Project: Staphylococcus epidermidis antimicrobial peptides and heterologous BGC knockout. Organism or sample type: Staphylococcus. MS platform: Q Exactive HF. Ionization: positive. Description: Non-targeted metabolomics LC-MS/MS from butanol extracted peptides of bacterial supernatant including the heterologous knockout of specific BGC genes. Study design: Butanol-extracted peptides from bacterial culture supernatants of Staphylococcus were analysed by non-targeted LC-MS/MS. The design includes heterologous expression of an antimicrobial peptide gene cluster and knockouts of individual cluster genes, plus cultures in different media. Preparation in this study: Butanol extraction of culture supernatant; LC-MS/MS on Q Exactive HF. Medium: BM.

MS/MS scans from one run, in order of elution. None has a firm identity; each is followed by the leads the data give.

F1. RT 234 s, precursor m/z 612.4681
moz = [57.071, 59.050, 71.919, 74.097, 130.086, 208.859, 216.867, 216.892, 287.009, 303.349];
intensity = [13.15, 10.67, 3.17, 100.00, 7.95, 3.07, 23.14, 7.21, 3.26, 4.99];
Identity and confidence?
Fragments with one fitting formula: 130.086 C6H12NO2+, 74.097 C4H12N+. Formula candidates: C31H66NO10+ (score 0.19, explains 37%).

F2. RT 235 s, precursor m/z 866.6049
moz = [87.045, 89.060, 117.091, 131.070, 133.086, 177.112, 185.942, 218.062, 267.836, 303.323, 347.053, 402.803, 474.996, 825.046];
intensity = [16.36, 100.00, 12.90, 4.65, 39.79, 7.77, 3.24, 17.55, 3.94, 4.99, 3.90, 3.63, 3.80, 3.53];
label = ["C4H7O2+", "C4H9O2+", "C6H13O2+", "C6H11O3+", "C6H13O3+", "C8H17O4+", "", "", "", "", "", "", "", ""]
Annotation?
[M+NH4]+ of C41H84O17; a weak lead is CCCCCCCCCOCCOCCOCCOCCOCCOCCOCCOCCOCCOCCOCCOCCOCCOCCOCCOCCO or something close to it.
Possible structures for C41H84O17 [M+NH4]+ (probability): CCCCCCCCCOCCOCCOCCOCCOCCOCCOCCOCCOCCOCCOCCOCCOCCOCCOCCOCCO (0.41) | none of these (0.59)

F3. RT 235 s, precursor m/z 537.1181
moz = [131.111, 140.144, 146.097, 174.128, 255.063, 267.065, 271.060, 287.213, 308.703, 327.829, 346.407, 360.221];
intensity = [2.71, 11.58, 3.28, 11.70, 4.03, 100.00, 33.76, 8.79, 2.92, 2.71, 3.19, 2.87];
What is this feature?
Fragments with one fitting formula: 174.128 C12H16N+, 140.144 C9H18N+.

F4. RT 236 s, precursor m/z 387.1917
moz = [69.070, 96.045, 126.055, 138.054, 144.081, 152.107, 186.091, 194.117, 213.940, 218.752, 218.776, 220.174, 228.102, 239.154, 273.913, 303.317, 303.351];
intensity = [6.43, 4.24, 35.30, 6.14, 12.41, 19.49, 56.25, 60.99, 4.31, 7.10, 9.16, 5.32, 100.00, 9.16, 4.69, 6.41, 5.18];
label = ["C5H9+", "C5H6NO+", "C6H8NO2+", "", "C10H10N+", "C9H14NO+", "C12H12NO+", "C11H16NO2+ (loss of C10H11NO3)", "", "", "", "", "C14H14NO2+ (loss of C7H13NO3)", "C16H19N2+ (loss of C5H8O5)", "", "", ""]
What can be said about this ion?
Ion formula probably C21H27N2O5+.

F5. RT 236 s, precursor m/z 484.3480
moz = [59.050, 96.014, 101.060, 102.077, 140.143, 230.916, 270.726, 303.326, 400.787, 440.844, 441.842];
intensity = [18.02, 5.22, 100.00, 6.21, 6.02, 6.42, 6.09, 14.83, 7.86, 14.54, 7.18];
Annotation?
Fragments with one fitting formula: 101.060 C5H9O2+, 59.050 C3H7O+. Formula candidates: C23H50NO9+ (score 0.28, explains 36%).

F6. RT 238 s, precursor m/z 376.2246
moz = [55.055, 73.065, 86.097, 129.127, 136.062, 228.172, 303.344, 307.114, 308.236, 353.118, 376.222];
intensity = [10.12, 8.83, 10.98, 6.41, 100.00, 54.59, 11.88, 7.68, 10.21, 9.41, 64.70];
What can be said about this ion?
Fragments with one fitting formula: 136.062 C5H6N5+, 86.097 C5H12N+, 73.065 C4H9O+.

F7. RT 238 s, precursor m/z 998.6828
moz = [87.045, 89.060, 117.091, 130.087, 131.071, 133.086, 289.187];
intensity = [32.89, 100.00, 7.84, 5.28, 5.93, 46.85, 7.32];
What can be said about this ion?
Fragments with one fitting formula: 133.086 C6H13O3+, 131.071 C6H11O3+, 130.087 C6H12NO2+, 117.091 C6H13O2+, 89.060 C4H9O2+, 87.045 C4H7O2+.

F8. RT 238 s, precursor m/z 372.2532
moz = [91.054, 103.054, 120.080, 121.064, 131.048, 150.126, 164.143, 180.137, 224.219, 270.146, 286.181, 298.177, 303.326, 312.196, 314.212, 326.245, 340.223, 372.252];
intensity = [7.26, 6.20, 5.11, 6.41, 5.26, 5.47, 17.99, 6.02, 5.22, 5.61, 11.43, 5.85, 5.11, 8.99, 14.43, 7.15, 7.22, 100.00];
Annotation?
Ion formula probably C23H34NO3+. This ion alone may not settle the call.

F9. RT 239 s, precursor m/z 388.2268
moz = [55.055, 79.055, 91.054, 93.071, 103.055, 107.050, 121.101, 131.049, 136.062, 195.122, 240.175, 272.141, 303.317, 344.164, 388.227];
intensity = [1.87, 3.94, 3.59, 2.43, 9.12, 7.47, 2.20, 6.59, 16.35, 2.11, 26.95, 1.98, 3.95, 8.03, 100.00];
label = ["C4H7+", "C6H7+", "C7H7+", "C7H9+", "C8H7+", "C7H7O+", "C9H13+", "C9H7O+", "", "", "C17H22N+ (loss of C9H8O2)", "", "", "", "C26H30NO2+ precursor"]
Best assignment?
Ion formula probably C26H30NO2+.

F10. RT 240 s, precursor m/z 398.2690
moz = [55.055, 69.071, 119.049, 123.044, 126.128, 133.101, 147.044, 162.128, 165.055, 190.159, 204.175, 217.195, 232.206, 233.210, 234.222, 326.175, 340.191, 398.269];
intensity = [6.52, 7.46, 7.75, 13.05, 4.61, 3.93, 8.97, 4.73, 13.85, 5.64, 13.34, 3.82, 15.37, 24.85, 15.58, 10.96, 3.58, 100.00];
label = ["C4H7+", "C5H9+", "C8H7O+", "C7H7O2+", "C8H16N+", "C10H13+", "C9H7O2+", "C11H16N+", "C9H9O3+", "C13H20N+", "C14H22N+ (loss of C11H14O3)", "C16H25+ (loss of C9H11NO3)", "C16H26N+ (loss of C9H10O3)", "", "C16H28N+ (loss of C9H8O3)", "", "C21H26NO3+ (loss of C4H10)", "C25H36NO3+ precursor"]
Best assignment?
Ion formula probably C25H36NO3+.

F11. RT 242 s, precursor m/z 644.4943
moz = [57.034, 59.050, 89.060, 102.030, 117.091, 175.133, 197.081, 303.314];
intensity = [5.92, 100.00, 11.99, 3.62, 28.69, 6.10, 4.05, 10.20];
label = ["C3H5O+", "C3H7O+", "C4H9O2+", "", "C6H13O2+", "C9H19O3+", "C10H13O4+", ""]
What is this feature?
Tentatively CCOC(C)COC(C)COC(C)COC(C)COC(C)COC(C)COC(C)COC(C)COC(C)COC(C)CO (C32H66O11, [M+NH4]+). Class: Organooxygen compounds.
Possible structures for C32H66O11 [M+NH4]+ (probability): CCOC(C)COC(C)COC(C)COC(C)COC(C)COC(C)COC(C)COC(C)COC(C)COC(C)CO (0.61) | none of these (0.39)

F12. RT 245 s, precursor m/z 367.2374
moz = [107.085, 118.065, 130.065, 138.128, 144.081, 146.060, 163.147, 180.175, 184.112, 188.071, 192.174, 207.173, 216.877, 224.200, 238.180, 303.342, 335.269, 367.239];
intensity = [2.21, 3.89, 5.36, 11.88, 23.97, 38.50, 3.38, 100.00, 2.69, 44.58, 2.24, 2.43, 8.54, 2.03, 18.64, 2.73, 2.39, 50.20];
label = ["", "", "C9H8N+", "C9H16N+", "C10H10N+", "C9H8NO+", "", "C12H22N+ (loss of C11H9NO2)", "", "C11H10NO2+ (loss of C12H21N)", "", "", "", "", "C14H24NO2+ (loss of C9H7N)", "", "", "C23H31N2O2+ precursor"]
What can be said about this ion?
Ion C23H31N2O2+, likely [M+H]+ of C23H30N2O2; structure open.

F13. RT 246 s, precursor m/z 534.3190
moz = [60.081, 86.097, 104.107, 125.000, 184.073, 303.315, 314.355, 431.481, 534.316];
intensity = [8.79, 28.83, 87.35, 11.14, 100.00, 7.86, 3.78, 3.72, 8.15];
label = ["C3H10N+", "C5H12N+", "C5H14NO+", "C2H6O4P+", "C5H15NO4P+", "", "", "", "C26H49NO8P+ precursor"]
Identity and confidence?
Probably PC 18:2, C26H48NO8P, as [M+H]+.

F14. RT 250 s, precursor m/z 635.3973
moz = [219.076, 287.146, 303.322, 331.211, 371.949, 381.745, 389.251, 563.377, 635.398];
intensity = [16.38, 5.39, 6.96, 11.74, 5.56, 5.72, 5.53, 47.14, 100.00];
label = ["", "", "", "C15H32NaO6+", "", "", "C18H38NaO7+", "C27H56NaO10+ (loss of C3H4O2)", "C30H60NaO12+ precursor"]
What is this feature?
Ion C30H60NaO12+, likely [M+Na]+ of C30H60O12; structure open. This ion alone may not settle the call.

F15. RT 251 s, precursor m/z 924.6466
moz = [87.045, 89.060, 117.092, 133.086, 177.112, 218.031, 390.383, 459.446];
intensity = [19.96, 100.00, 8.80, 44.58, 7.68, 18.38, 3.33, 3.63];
label = ["C4H7O2+", "C4H9O2+", "C6H13O2+", "C6H13O3+", "C8H17O4+", "", "", ""]
What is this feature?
[M+NH4]+ of C44H90O18; a weak lead is CCCCCCCCCCOCCOCCOCCOCCOCCOCCOCCOCCOCCOCCOCCOCCOCCOCCOCCOCCOCCO or something close to it.
Possible structures for C44H90O18 [M+NH4]+ (probability): CCCCCCCCCCOCCOCCOCCOCCOCCOCCOCCOCCOCCOCCOCCOCCOCCOCCOCCOCCOCCO (0.23) | none of these (0.77)

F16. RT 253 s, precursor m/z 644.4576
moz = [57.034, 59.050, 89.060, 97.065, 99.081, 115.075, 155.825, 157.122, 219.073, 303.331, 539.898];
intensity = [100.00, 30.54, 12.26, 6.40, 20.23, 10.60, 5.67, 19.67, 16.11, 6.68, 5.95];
label = ["C3H5O+", "C3H7O+", "C4H9O2+", "C6H9O+", "C6H11O+", "C6H11O2+", "", "C9H17O2+", "", "", ""]
Best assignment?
Ion C31H66NO12+, likely [M+NH4]+ of C31H62O12; structure open.
Possible structures for C31H62O12 [M+NH4]+ (probability): C=CCOCC(C)OCC(C)OCC(C)OCC(C)OCC(C)OCC(C)OCCOCCOCCOCCOCCO (in silico) (0.10) | none of these (0.90)

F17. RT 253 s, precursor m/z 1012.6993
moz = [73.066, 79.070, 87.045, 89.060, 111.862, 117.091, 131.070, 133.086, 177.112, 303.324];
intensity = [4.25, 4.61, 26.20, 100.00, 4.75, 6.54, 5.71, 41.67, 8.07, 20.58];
label = ["C4H9O+", "", "C4H7O2+", "C4H9O2+", "", "C6H13O2+", "C6H11O3+", "C6H13O3+", "C8H17O4+", ""]
Identity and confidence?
[M+NH4]+ of C48H98O20; a weak lead is CCCCCCCCCCOCCOCCOCCOCCOCCOCCOCCOCCOCCOCCOCCOCCOCCOCCOCCOCCOCCOCCOCCO or something close to it.
Possible structures for C48H98O20 [M+NH4]+ (probability): CCCCCCCCCCOCCOCCOCCOCCOCCOCCOCCOCCOCCOCCOCCOCCOCCOCCOCCOCCOCCOCCOCCO (0.28) | none of these (0.72)

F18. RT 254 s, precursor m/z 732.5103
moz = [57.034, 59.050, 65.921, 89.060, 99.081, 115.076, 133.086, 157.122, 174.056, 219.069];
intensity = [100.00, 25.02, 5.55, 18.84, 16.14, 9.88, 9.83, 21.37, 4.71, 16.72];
label = ["C3H5O+", "C3H7O+", "", "C4H9O2+", "C6H11O+", "C6H11O2+", "C6H13O3+", "C9H17O2+", "C10H8NO2+", ""]
Which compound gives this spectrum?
Ion C35H74NO14+, likely [M+NH4]+ of C35H70O14; structure open.

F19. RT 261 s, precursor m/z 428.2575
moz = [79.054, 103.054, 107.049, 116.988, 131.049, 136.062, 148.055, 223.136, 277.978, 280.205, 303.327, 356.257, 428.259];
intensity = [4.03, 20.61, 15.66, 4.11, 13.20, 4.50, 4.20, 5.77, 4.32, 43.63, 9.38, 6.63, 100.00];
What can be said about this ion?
Fragments with one fitting formula: 136.062 C5H6N5+, 131.049 C9H7O+, 107.049 C7H7O+, 103.054 C8H7+, 79.054 C6H7+. Formula candidates: C21H38N3O4S+ (score 0.43, explains 73%).

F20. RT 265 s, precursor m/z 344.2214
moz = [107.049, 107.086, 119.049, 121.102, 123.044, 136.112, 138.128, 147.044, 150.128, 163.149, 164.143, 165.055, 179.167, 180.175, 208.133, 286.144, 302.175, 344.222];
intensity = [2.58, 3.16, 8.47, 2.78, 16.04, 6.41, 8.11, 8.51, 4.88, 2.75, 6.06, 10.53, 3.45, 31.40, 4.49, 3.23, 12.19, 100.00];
label = ["C7H7O+", "C8H11+", "C8H7O+", "C9H13+", "C7H7O2+", "C9H14N+", "C9H16N+", "C9H7O2+ (loss of C12H23NO)", "C10H16N+ (loss of C11H14O3)", "C12H19+ (loss of C9H11NO3)", "C11H18N+ (loss of C10H12O3)", "C9H9O3+ (loss of C12H21N)", "", "C12H22N+ (loss of C9H8O3)", "C12H18NO2+ (loss of C9H12O)", "C17H20NO3+ (loss of C4H10)", "", "C21H30NO3+ precursor"]
Best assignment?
Ion C21H30NO3+, likely [M+H]+ of C21H29NO3; structure open.

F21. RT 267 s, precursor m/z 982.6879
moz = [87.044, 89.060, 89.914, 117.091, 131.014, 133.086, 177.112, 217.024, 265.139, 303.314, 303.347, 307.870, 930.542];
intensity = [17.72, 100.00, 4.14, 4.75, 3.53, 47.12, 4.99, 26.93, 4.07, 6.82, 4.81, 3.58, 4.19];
label = ["C4H7O2+", "C4H9O2+", "", "C6H13O2+", "", "C6H13O3+", "C8H17O4+", "", "", "", "", "", ""]
Annotation?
Ion C47H100NO19+, likely [M+NH4]+ of C47H96O19; structure open.
Possible structures for C47H96O19 [M+NH4]+ (probability): CCCCCCCCCCCOCCOCCOCCOCCOCCOCCOCCOCCOCCOCCOCCOCCOCCOCCOCCOCCOCCOCCO (0.44) | none of these (0.56)

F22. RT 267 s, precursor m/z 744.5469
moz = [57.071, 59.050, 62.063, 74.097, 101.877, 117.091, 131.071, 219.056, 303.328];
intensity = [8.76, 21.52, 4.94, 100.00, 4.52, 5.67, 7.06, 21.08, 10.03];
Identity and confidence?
Fragments with one fitting formula: 131.071 C6H11O3+, 117.091 C6H13O2+, 74.097 C4H12N+, 59.050 C3H7O+, 57.071 C4H9+.

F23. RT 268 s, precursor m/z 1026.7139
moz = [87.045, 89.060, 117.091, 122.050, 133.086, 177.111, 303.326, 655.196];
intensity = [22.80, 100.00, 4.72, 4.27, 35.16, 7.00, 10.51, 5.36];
label = ["C4H7O2+", "C4H9O2+", "C6H13O2+", "", "C6H13O3+", "", "", ""]
What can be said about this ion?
Ion formula probably C49H104NO20+.
Possible structures for C49H100O20 [M+NH4]+ (probability): CCCCCCCCCCCOCCOCCOCCOCCOCCOCCOCCOCCOCCOCCOCCOCCOCCOCCOCCOCCOCCOCCOCCO (0.45) | none of these (0.55)

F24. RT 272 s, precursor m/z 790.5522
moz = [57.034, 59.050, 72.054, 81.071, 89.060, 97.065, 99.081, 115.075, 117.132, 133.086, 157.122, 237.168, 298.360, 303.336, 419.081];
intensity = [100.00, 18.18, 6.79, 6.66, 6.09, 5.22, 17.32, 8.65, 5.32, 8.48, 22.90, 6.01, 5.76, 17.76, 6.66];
label = ["C3H5O+", "C3H7O+", "", "C6H9+", "C4H9O2+", "C6H9O+", "C6H11O+", "C6H11O2+", "", "C6H13O3+", "C9H17O2+", "", "", "", ""]
Best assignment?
Ion C38H80NO15+, likely [M+NH4]+ of C38H76O15; structure open.

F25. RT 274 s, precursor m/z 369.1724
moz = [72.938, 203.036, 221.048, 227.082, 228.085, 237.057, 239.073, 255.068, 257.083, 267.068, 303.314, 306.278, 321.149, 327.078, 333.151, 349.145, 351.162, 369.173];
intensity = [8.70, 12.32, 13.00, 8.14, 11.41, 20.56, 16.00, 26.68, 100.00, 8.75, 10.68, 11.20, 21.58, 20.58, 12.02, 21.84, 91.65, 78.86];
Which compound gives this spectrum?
Losses from the precursor: H2O to 351.162. Formula candidates: C20H22FN4O2+ (score 0.57, explains 55%). The first would be C20H21FN4O2 as [M+H]+. Under C20H22FN4O2+: fragment formulas: 351.162 C20H20FN4O+, 267.068 C14H8FN4O+, 257.083 C13H10FN4O+, 255.068 C13H8FN4O+, 239.073 C13H8FN4+, 237.057 C13H6FN4+, 227.082 C13H11N2O2+, 221.048 C9H6FN4O2+.
